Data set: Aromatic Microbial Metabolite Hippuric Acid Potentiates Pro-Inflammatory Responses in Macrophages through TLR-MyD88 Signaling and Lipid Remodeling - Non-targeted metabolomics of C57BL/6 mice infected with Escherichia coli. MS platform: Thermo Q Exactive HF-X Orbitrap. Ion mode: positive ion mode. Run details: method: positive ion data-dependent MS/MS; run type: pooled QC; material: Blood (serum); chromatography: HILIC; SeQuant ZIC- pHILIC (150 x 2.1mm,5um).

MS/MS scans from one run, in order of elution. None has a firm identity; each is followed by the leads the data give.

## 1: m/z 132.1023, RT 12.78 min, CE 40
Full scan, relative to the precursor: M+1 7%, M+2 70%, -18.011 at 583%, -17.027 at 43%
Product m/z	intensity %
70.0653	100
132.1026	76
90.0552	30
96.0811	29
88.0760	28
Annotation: Ion C6H14NO2+, likely [M+H]+ of C6H13NO2; structure open.
Peak formulas, by exact mass: 132.1026 C6H14NO2+ (precursor); 96.0811 C6H10N+ (loss of 2 H2O); 90.0552 C3H8NO2+ (loss of C3H6); 88.0760 C4H10NO+ (loss of C2H4O); 70.0653 C4H8N+ (loss of C2H6O2)
Possible structures for C6H13NO2 [M+H]+ (probability): 4-(2-Hydroxyethyl)morpholine, OCCN1CCOCC1, p=0.36; something else, p=0.64

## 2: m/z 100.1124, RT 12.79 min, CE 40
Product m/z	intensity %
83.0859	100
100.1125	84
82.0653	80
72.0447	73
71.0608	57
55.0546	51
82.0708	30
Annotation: Composition C6H14N+; not identified further. The spectrum may be mixed.

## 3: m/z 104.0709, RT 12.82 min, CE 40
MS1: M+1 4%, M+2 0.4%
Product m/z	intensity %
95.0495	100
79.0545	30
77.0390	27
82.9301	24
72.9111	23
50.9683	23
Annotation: Ion formula probably C4H10NO2+. Much of the strong signal is not assigned to this ion.
